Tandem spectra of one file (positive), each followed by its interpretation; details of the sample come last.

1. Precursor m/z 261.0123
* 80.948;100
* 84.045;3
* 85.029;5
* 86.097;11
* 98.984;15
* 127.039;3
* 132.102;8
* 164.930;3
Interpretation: Likely inorganic or metal-containing ion. Elutes at 0.7 min.

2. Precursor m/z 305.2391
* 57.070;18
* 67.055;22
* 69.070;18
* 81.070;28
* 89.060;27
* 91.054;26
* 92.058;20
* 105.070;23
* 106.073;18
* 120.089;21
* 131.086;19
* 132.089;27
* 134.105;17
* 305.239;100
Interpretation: Unknown. Elutes at 9.3 min.

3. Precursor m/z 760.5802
* 57.070;21 = C4H9+
* 71.086;25 = C5H11+
* 73.065;7 = C4H9O+
* 85.101;10 = C6H13+
* 87.044;10 = C4H7O2+
* 89.060;100 = C4H9O2+
* 100.012;3
* 117.091;8 = C6H13O2+
* 131.071;5 = C6H11O3+
* 133.086;37 = C6H13O3+
* 177.112;8 = C8H17O4+
* 360.123;4
* 484.881;3
* 719.905;4
Interpretation: [M+NH4]+ of C38H78O13; a weak lead is CCCCCCCCCCCCCCOCCOCCOCCOCCOCCOCCOCCOCCOCCOCCOCCOCCO or something close to it. Class: Organooxygen compounds. Elutes at 9.9 min.
Candidates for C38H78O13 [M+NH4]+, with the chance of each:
- CCCCCCCCCCCCCCOCCOCCOCCOCCOCCOCCOCCOCCOCCOCCOCCOCCO, p=0.52
- something else, p=0.48

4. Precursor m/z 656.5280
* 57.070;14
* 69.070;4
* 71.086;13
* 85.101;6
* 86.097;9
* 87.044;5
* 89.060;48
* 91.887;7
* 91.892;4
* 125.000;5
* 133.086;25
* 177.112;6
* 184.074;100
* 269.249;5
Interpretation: Not annotated. Elutes at 10.0 min.

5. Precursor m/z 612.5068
* 57.070;20 = C4H9+
* 71.086;25 = C5H11+
* 85.101;8 = C6H13+
* 87.044;11 = C4H7O2+
* 89.060;100
* 97.101;6 = C7H13+
* 133.086;53
* 177.112;11
* 269.247;6 = C17H33O2+
* 279.133;5
* 371.225;6
* 390.293;5
* 567.455;5
* 602.664;5
Interpretation: [M+NH4]+ of C32H66O9; a weak lead is CCCCCCCCCCCCCCCCOCCOCCOCCOCCOCCOCCOCCOCCO or something close to it. Class: Organooxygen compounds. Elutes at 10.0 min.
Candidates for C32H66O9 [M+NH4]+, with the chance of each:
- CCCCCCCCCCCCCCCCOCCOCCOCCOCCOCCOCCOCCOCCO, p=0.68
- something else, p=0.32

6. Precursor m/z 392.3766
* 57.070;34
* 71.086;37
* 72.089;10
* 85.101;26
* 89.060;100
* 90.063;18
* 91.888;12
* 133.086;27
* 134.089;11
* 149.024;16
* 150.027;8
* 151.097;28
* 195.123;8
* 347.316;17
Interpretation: No confident match or formula. Elutes at 10.1 min.

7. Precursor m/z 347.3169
* 57.070;44 = C4H9+
* 67.041;3
* 69.070;7 = C5H9+
* 71.086;28 = C5H11+
* 73.065;4 = C4H9O+
* 85.101;18 = C6H13+
* 89.060;100
* 91.889;8
* 97.101;5 = C7H13+
* 107.070;4
* 111.117;5 = C8H15+
* 133.086;15
* 151.097;30 = C6H15O4+
* 301.243;4
Interpretation: Likely 2-[2-(2-tetradecoxyethoxy)ethoxy]ethanol, CCCCCCCCCCCCCCOCCOCCOCCO or a close isomer (C20H42O4, [M+H]+). Class: Organooxygen compounds. Elutes at 10.1 min.
Candidates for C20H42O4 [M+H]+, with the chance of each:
- 2-[2-(2-tetradecoxyethoxy)ethoxy]ethanol, CCCCCCCCCCCCCCOCCOCCOCCO, p=0.71
- something else, p=0.29

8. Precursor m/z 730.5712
* 57.070;23 = C4H9+
* 71.086;26 = C5H11+
* 73.065;7 = C4H9O+
* 74.097;19
* 83.086;4
* 85.101;17 = C6H13+
* 87.044;9 = C4H7O2+
* 89.060;100 = C4H9O2+
* 97.102;5 = C7H13+
* 117.091;5 = C6H13O2+
* 131.071;3
* 133.086;40 = C6H13O3+
* 177.113;9 = C8H17O4+
* 278.853;3
Interpretation: [M+NH4]+ of C37H76O12; a weak lead is CCCCCCCCCCCCCCCOCCOCCOCCOCCOCCOCCOCCOCCOCCOCCOCCO or something close to it. Class: Organooxygen compounds. Elutes at 10.2 min.
Candidates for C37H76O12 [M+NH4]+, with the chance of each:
- CCCCCCCCCCCCCCCOCCOCCOCCOCCOCCOCCOCCOCCOCCOCCOCCO, p=0.53
- something else, p=0.47

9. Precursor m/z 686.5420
* 57.070;19 = C4H9+
* 69.070;5 = C5H9+
* 71.086;22 = C5H11+
* 73.065;7 = C4H9O+
* 83.086;4
* 85.101;18 = C6H13+
* 87.044;5 = C4H7O2+
* 89.060;100 = C4H9O2+
* 97.101;6 = C7H13+
* 111.117;4 = C8H15+
* 117.091;7 = C6H13O2+
* 133.086;45 = C6H13O3+
* 177.113;11 = C8H17O4+
* 299.294;4
Interpretation: [M+NH4]+ of C35H72O11; a weak lead is CCCCCCCCCCCCCCCOCCOCCOCCOCCOCCOCCOCCOCCOCCOCCO or something close to it. Class: Organooxygen compounds. Elutes at 10.2 min.
Candidates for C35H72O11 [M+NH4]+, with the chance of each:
- CCCCCCCCCCCCCCCOCCOCCOCCOCCOCCOCCOCCOCCOCCOCCO, p=0.40
- something else, p=0.60

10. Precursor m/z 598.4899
* 55.055;2
* 57.070;27 = C4H9+
* 69.070;4 = C5H9+
* 71.086;27 = C5H11+
* 73.065;8 = C4H9O+
* 83.086;4
* 85.101;16 = C6H13+
* 87.044;4
* 89.060;100
* 97.101;6 = C7H13+
* 117.091;7 = C6H13O2+
* 133.086;49
* 177.112;11
* 299.295;3
Interpretation: [M+NH4]+ of C31H64O9; a weak lead is CCCCCCCCCCCCCCCOCCOCCOCCOCCOCCOCCOCCOCCO or something close to it. Class: Organooxygen compounds. Elutes at 10.2 min.
Candidates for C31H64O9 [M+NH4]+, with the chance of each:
- CCCCCCCCCCCCCCCOCCOCCOCCOCCOCCOCCOCCOCCO, p=0.64
- something else, p=0.36

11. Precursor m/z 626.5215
* 57.071;14 = C4H9+
* 69.071;6 = C5H9+
* 71.086;19 = C5H11+
* 73.065;6 = C4H9O+
* 85.102;12 = C6H13+
* 89.060;78
* 91.888;8
* 111.028;5 = C2H7O5+
* 133.086;38
* 177.113;15
* 283.263;100 = C18H35O2+
* 302.669;5
* 414.342;5
* 512.760;4
Interpretation: [M+NH4]+ of C33H68O9; a weak lead is CCCCCCCCCCCCCCCCCOCCOCCOCCOCCOCCOCCOCCOCCO or something close to it. Elutes at 10.2 min.
Candidates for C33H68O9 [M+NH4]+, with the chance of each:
- CCCCCCCCCCCCCCCCCOCCOCCOCCOCCOCCOCCOCCOCCO, p=0.29
- CCCCCCCCCCOCCOCCOCCOCCOCCOCCOCCOCCOCCCCCCC, p=0.12
- something else, p=0.59

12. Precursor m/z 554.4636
* 57.070;25 = C4H9+
* 71.086;26 = C5H11+
* 73.065;4
* 83.086;6 = C6H11+
* 85.101;19 = C6H13+
* 89.060;100
* 97.101;6 = C7H13+
* 111.117;3
* 117.091;4 = C6H13O2+
* 133.086;54
* 177.112;13
* 299.295;3
* 327.202;6 = C14H31O8+
* 537.438;4
Interpretation: [M+NH4]+ of C29H60O8; a weak lead is CCCCCCCCCCCCCCCOCCOCCOCCOCCOCCOCCOCCO or something close to it. Elutes at 10.3 min.
Candidates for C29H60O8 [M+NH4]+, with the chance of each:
- CCCCCCCCCCCCCCCOCCOCCOCCOCCOCCOCCOCCO, p=0.65
- something else, p=0.35

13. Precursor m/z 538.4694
* 57.071;20 = C4H9+
* 71.086;22 = C5H11+
* 85.102;19 = C6H13+
* 89.060;100
* 91.890;7
* 97.101;8 = C7H13+
* 133.086;52
* 177.113;14
* 283.177;17
* 283.264;42 = C18H35O2+
* 299.296;10
* 493.411;13 = C27H57O7+ loss of C2H7N
* 497.278;7
* 538.471;8 = C29H64NO7+ precursor
Interpretation: [M+NH4]+ of C29H60O7; a weak lead is CCCCCCCCCCCCCCCCCOCCOCCOCCOCCOCCOCCO or something close to it. Class: Organooxygen compounds. Elutes at 10.3 min.
Candidates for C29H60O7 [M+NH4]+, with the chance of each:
- CCCCCCCCCCCCCCCCCOCCOCCOCCOCCOCCOCCO, p=0.57
- something else, p=0.43

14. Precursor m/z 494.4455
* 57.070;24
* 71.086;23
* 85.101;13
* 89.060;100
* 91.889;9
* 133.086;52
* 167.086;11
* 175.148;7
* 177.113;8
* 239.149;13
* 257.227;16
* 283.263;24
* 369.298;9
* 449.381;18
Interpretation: No confident match or formula. Elutes at 10.3 min.

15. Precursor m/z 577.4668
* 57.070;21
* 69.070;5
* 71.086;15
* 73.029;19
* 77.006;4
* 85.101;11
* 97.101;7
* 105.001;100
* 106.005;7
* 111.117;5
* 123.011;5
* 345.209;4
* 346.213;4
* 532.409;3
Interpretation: Unknown. Elutes at 11.1 min.

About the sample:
Source: Mus musculus
Instrument: Q Exactive
Study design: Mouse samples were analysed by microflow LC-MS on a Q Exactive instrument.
Preparation in this study: Microflow LC on a Q Exactive.
Sample: method: microflow LC, Q Exactive
Study: 07192021 samples QE data
